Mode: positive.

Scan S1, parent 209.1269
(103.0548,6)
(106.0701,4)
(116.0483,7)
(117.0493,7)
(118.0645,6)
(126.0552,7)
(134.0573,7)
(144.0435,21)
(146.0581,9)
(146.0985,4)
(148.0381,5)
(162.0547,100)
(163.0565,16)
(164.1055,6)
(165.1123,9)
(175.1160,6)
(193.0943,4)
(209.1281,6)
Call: By mass alone: 126.0552 C6H8NO2+, 118.0645 C8H8N+. tR 0.7 min.

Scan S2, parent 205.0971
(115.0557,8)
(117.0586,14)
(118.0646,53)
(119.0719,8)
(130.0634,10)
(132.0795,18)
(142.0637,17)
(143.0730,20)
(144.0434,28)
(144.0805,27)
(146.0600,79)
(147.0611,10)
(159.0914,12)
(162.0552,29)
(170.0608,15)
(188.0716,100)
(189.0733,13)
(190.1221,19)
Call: Ion formula C11H13N2O2+; adduct and structure open. Class: Indoles and derivatives. A better scan would help confirm this. Confidence 0.98. tR 1.2 min.
Peak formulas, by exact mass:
  170.0608 = C11H8NO+ (loss of H2O + NH3)
  162.0552 = C9H8NO2+ (loss of C2H5N)
  159.0914 = C10H11N2+ (loss of CH2O2)
  146.0600 = C9H8NO+ (loss of C2H5NO)
  144.0805 = C10H10N+ (loss of CH3NO2)
  144.0434 = C9H6NO+ (loss of C2H7NO)
  143.0730 = C10H9N+•
  118.0646 = C8H8N+ (loss of C3H5NO2)

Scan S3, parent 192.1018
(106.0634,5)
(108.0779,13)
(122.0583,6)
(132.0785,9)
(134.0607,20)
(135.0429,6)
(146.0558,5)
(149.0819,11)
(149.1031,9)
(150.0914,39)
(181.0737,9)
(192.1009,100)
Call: Ion formula C11H14NO2+; adduct and structure open. A better scan would help confirm this. tR 3.0 min.

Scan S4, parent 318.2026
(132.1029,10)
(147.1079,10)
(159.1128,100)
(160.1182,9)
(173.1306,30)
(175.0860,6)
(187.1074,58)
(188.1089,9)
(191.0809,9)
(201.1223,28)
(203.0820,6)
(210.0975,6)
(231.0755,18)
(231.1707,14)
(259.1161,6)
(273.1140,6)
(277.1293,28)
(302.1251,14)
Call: Ion C14H28N3O5+, likely [M+H]+ of C14H27N3O5; structure open. A better scan would help confirm this. Confidence 0.73. tR 3.0 min.
Candidates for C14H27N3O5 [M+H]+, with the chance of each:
  5% Val-Ser-Ile, CCC(C)C(NC(=O)C(CO)NC(=O)C(N)C(C)C)C(=O)O
  4% Ser-Val-Ile, CCC(C)C(NC(=O)C(NC(=O)C(N)CO)C(C)C)C(=O)O
  3% Ser-Val-Leu, CC(C)CC(NC(=O)C(NC(=O)C(N)CO)C(C)C)C(=O)O
  88% not listed
Peak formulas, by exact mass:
  231.1707 = C11H23N2O3+ (loss of C3H5NO2)
  201.1223 = C9H17N2O3+ (loss of C5H11NO2)
  187.1074 = C8H15N2O3+ (loss of C6H13NO2)
  159.1128 = C7H15N2O2+ (loss of C7H13NO3)

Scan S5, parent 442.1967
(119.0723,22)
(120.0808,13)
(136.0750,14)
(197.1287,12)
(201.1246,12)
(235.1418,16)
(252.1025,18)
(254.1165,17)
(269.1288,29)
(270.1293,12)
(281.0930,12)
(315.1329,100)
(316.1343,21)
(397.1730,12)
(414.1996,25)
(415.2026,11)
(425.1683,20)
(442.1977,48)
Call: Formula candidates: C23H28N3O6+ 0.89. If right, neutral C23H27N3O6, [M+H]+. If C23H28N3O6+: fragments: 425.1683 C23H25N2O6+, 414.1996 C22H28N3O5+, 315.1329 C17H19N2O4+, 281.0930 C16H13N2O3+, 269.1288 C16H17N2O2+, 254.1165 C16H16NO2+, 252.1025 C16H14NO2+, 197.1287 C10H17N2O2+, 136.0750 C8H10NO+, 120.0808 C8H10N+. Losses from the precursor: NH3 to 425.1683. tR 3.2 min.

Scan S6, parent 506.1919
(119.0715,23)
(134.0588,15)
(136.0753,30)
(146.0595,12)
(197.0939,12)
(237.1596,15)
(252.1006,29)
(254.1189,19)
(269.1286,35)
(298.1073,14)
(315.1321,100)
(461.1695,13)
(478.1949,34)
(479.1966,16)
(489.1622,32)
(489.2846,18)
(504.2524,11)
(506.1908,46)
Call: Ion C27H28N3O7+, likely [M+H]+ of C27H27N3O7; structure open. A better scan would help confirm this. Confidence 0.83. tR 3.3 min.
Candidates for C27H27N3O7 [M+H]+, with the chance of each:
  12% NC1Cc2ccc(O)c(c2)Oc2ccc(cc2)CC(C(=O)O)NC(=O)C(Cc2ccc(O)cc2)NC1=O (in silico)
  88% not listed
Peak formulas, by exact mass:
  506.1908 = C27H28N3O7+ precursor
  478.1949 = C26H28N3O6+ (loss of CO)
  461.1695 = C26H25N2O6+ (loss of CH3NO)
  315.1321 = C17H19N2O4+ (loss of C10H9NO3)
  298.1073 = C17H16NO4+
  269.1286 = C16H17N2O2+
  254.1189 = C16H16NO2+
  252.1006 = C16H14NO2+
  237.1596 = C13H21N2O2+
  197.0939 = C12H11N3+•
  146.0595 = C9H8NO+
  136.0753 = C8H10NO+

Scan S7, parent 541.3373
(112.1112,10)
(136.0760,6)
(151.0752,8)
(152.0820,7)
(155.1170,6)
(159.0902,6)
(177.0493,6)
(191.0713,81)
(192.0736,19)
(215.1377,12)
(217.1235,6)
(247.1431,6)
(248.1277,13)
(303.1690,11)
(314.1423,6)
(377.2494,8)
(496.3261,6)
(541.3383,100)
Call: Tentative composition C30H45N4O5+. A better scan would help confirm this. tR 3.3 min.

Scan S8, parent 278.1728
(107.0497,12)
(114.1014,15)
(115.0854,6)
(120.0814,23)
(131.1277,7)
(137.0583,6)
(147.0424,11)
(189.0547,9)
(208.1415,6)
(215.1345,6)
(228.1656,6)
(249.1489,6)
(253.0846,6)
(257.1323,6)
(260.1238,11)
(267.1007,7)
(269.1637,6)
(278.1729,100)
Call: Unknown. tR 3.3 min.

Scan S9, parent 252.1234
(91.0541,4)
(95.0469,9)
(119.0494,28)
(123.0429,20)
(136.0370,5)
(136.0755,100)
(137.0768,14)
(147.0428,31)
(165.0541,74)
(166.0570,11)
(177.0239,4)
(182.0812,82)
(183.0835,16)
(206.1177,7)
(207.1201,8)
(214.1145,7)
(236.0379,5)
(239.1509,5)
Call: Tentative composition C13H18NO4+. The call may need more than this one scan. Confidence 0.63. tR 3.4 min.
Peak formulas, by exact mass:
  206.1177 = C12H16NO2+ (loss of CH2O2)
  182.0812 = C9H12NO3+ (loss of C4H6O)
  165.0541 = C9H9O3+ (loss of C4H9NO)
  136.0755 = C8H10NO+ (loss of C5H8O3)
  119.0494 = C8H7O+ (loss of C5H11NO3)
  91.0541 = C7H7+ (loss of C6H11NO4)

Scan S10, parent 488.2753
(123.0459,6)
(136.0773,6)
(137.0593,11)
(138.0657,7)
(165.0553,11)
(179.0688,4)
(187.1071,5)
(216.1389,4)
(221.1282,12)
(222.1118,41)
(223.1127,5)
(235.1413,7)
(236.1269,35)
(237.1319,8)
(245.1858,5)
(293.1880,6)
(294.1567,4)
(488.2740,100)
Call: Tentative composition C26H38N3O6+. Confidence 0.82. tR 3.4 min.
Peak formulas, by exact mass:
  488.2740 = C26H38N3O6+ precursor
  293.1880 = C19H23N3+•
  245.1858 = C12H25N2O3+
  236.1269 = C13H18NO3+
  222.1118 = C12H16NO3+
  221.1282 = C12H17N2O2+
  216.1389 = C14H18NO+
  187.1071 = C8H15N2O3+
  179.0688 = C8H9N3O2+•
  165.0553 = C9H9O3+
  138.0657 = C6H8N3O+
  137.0593 = C8H9O2+

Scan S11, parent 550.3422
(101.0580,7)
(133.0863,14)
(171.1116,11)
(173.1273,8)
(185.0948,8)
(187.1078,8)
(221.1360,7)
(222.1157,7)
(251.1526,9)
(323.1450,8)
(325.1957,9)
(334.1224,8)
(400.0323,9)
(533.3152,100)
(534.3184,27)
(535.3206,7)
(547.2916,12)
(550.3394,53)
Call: Ion C23H52NO13+, likely [M+NH4]+ of C23H48O13; structure open. Class: Glycerolipids. A better scan would help confirm this. Confidence 0.82. tR 3.4 min.
Candidates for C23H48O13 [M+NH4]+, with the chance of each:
  7% OCCOCCOCCOCCOCCOCC(O)COCCOCCOCCOCCOCCO (in silico)
  4% OCCOCCOCCOCCOCCOCCOCC(O)COCCOCCOCCOCCO (in silico)
  89% not listed
Peak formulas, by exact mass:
  550.3394 = C23H52NO13+ precursor
  533.3152 = C23H49O13+ (loss of NH3)
  133.0863 = C6H13O3+

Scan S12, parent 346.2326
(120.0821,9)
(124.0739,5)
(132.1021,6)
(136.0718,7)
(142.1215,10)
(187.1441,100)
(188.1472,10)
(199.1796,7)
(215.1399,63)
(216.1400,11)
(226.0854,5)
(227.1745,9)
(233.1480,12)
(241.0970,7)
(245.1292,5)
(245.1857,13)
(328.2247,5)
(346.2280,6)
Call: Tentative composition C16H32N3O5+. Confidence 0.67. tR 3.5 min.
Candidates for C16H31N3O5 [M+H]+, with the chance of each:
  14% Thr-Leu-Leu, CC(C)CC(NC(=O)C(CC(C)C)NC(=O)C(N)C(C)O)C(=O)O
  12% Thr-Leu-Ile, CCC(C)C(NC(=O)C(CC(C)C)NC(=O)C(N)C(C)O)C(=O)O
  11% Thr-Ile-Leu, CCC(C)C(NC(=O)C(N)C(C)O)C(=O)NC(CC(C)C)C(=O)O
  9% Thr-Ile-Ile, CCC(C)C(NC(=O)C(NC(=O)C(N)C(C)O)C(C)CC)C(=O)O
  54% not listed
Peak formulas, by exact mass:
  328.2247 = C16H30N3O4+ (loss of H2O)
  245.1857 = C12H25N2O3+ (loss of C4H7NO2)
  227.1745 = C12H23N2O2+ (loss of C4H9NO3)
  215.1399 = C10H19N2O3+ (loss of C6H13NO2)
  199.1796 = C11H23N2O+ (loss of C5H9NO4)
  187.1441 = C9H19N2O2+ (loss of C7H13NO3)
  136.0718 = C3H10N3O3+
  132.1021 = C6H14NO2+

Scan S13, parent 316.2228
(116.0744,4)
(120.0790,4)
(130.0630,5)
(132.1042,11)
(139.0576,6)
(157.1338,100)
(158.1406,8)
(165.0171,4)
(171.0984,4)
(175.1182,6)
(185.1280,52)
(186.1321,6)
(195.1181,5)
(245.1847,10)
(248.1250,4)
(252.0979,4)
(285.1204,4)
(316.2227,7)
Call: Formula candidates: C15H30N3O4+ 0.21. By mass alone: 157.1338 C8H17N2O+. tR 3.5 min.

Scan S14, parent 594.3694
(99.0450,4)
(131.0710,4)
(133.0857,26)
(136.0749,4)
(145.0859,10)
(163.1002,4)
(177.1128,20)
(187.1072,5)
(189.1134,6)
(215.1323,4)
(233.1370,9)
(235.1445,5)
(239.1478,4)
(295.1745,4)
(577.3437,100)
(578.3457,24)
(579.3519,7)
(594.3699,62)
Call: Ion C25H56NO14+, likely [M+NH4]+ of C25H52O14; structure open. Class: Glycerolipids. Confidence 0.89. tR 3.5 min.
Candidates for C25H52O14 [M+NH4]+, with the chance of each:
  6% OCCOCCOCCOCCOCCOCCOCC(O)COCCOCCOCCOCCOCCO (in silico)
  4% OCCOCCOCCOCCOCCOCCOCCOCC(O)COCCOCCOCCOCCO (in silico)
  90% not listed
Peak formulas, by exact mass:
  594.3699 = C25H56NO14+ precursor
  577.3437 = C25H53O14+ (loss of NH3)
  295.1745 = C13H27O7+
  239.1478 = C10H23O6+
  233.1370 = C11H21O5+
  177.1128 = C8H17O4+
  145.0859 = C7H13O3+
  133.0857 = C6H13O3+
  131.0710 = C6H11O3+

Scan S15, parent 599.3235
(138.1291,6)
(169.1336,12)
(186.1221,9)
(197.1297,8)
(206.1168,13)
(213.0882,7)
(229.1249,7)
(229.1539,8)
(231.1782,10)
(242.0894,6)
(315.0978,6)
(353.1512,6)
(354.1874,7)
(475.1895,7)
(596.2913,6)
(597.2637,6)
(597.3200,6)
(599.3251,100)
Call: Ion formula C25H52NaO14+; adduct and structure open. This ion alone may not settle the call. tR 3.6 min.

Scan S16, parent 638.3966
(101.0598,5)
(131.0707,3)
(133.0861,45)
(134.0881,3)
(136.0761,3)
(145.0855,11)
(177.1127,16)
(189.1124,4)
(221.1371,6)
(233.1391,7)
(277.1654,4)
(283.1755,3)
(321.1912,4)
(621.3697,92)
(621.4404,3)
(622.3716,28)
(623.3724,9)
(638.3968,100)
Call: Ion C27H60NO15+, likely [M+NH4]+ of C27H56O15; structure open. Class: Glycerolipids. Confidence 0.75. tR 3.6 min.
Peak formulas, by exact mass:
  638.3968 = C27H60NO15+ precursor
  621.3697 = C27H57O15+ (loss of NH3)
  277.1654 = C13H25O6+
  233.1391 = C11H21O5+
  221.1371 = C10H21O5+
  189.1124 = C9H17O4+
  177.1127 = C8H17O4+
  145.0855 = C7H13O3+
  133.0861 = C6H13O3+
  101.0598 = C5H9O2+

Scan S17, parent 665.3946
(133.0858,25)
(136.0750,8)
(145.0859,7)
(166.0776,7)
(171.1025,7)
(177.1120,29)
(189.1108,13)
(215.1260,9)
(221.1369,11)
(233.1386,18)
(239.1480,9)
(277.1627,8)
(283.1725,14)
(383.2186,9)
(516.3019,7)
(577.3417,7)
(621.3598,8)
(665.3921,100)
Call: Tentative composition C29H61O16+. A better scan would help confirm this. tR 3.6 min.

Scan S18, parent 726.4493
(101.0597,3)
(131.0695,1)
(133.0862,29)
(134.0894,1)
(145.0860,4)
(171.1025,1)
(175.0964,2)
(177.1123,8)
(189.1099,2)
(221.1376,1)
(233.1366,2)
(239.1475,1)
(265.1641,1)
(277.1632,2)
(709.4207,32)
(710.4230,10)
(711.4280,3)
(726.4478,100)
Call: Ion C31H68NO17+, likely [M+NH4]+ of C31H64O17; structure open. Confidence 0.79. tR 3.7 min.
Candidates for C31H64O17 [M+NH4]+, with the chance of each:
  10% OCCOCCOCCOCCOCCOCCOCCOCC(O)COCCOCCOCCOCCOCCOCCOCCO (in silico)
  90% not listed
Peak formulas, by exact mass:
  726.4478 = C31H68NO17+ precursor
  709.4207 = C31H65O17+ (loss of NH3)
  277.1632 = C13H25O6+
  221.1376 = C10H21O5+
  177.1123 = C8H17O4+
  175.0964 = C8H15O4+
  145.0860 = C7H13O3+
  133.0862 = C6H13O3+
  101.0597 = C5H9O2+

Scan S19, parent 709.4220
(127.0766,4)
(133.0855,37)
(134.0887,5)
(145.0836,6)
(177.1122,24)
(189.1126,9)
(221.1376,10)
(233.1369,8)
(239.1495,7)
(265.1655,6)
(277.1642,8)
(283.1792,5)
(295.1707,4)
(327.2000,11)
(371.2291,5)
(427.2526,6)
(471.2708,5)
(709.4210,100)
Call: Ion C31H65O17+, likely [M+H]+ of C31H64O17; structure open. Confidence 0.74. tR 3.7 min.
Peak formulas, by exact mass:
  709.4210 = C31H65O17+ precursor
  427.2526 = C19H39O10+
  371.2291 = C16H35O9+
  327.2000 = C14H31O8+
  295.1707 = C20H23O2+
  277.1642 = C13H25O6+
  265.1655 = C12H25O6+
  239.1495 = C10H23O6+
  233.1369 = C11H21O5+
  221.1376 = C10H21O5+
  189.1126 = C9H17O4+
  177.1122 = C8H17O4+
  133.0855 = C6H13O3+

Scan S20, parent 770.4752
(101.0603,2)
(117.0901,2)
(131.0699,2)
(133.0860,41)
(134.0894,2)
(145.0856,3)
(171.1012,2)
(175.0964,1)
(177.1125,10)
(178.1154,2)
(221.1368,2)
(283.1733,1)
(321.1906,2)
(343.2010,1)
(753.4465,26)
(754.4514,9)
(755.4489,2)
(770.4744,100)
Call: Tentative composition C33H72NO18+. Confidence 0.58. tR 3.7 min.
Peak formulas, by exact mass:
  770.4744 = C33H72NO18+ precursor
  753.4465 = C33H69O18+ (loss of NH3)
  177.1125 = C8H17O4+
  145.0856 = C7H13O3+
  133.0860 = C6H13O3+
  131.0699 = C6H11O3+

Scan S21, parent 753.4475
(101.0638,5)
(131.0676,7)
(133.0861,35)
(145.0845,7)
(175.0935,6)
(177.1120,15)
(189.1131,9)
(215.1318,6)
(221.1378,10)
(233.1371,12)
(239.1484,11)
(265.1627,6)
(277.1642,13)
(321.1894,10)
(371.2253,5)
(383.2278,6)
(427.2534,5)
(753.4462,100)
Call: By mass alone: 133.0861 C6H13O3+. tR 3.7 min.

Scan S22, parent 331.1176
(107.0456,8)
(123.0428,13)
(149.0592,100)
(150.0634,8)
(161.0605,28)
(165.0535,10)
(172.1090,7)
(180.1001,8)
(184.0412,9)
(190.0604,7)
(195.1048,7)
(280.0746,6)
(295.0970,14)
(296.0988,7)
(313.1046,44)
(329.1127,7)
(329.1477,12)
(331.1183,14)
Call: Tentative composition C18H19O6+. The call may need more than this one scan. Confidence 0.57. tR 3.8 min.
Candidates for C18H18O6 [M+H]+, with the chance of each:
  9% O=C(OCCOCCOC(=O)c1ccc(O)cc1)c1ccccc1 (in silico)
  3% O=C(OCCOCCOC(=O)c1ccccc1O)c1ccccc1 (in silico)
  88% not listed
Peak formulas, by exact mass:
  331.1183 = C18H19O6+ precursor
  295.0970 = C18H15O4+ (loss of 2 H2O)
  161.0605 = C10H9O2+ (loss of C8H10O4)
  149.0592 = C9H9O2+ (loss of C9H10O4)

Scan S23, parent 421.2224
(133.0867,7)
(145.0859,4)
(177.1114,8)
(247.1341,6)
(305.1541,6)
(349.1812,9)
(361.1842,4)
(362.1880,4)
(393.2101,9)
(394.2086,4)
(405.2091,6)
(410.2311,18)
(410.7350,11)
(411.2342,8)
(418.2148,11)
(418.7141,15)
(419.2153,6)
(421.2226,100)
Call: By mass alone: 133.0867 C6H13O3+. tR 3.8 min.

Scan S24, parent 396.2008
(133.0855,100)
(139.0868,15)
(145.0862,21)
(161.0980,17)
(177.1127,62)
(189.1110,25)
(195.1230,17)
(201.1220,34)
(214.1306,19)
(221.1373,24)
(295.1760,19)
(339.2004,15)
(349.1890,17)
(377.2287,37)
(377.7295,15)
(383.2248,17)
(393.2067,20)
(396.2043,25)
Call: By mass alone: 145.0862 C7H13O3+, 139.0868 C7H11N2O+. tR 3.8 min.

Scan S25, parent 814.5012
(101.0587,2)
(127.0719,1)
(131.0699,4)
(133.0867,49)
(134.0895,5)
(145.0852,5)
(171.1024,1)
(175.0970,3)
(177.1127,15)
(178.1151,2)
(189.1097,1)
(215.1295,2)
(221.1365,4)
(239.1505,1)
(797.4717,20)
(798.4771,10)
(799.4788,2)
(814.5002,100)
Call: Tentative composition C35H76NO19+. Confidence 0.65. tR 3.8 min.
Peak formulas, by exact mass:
  814.5002 = C35H76NO19+ precursor
  797.4717 = C35H73O19+ (loss of NH3)
  177.1127 = C8H17O4+
  175.0970 = C8H15O4+
  145.0852 = C7H13O3+
  133.0867 = C6H13O3+
  131.0699 = C6H11O3+
  101.0587 = C5H9O2+

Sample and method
Species: Homo sapiens
Instrument: maXis
Study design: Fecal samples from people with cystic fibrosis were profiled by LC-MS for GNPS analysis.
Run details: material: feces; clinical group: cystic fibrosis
Data set: CF Fecal study
Repository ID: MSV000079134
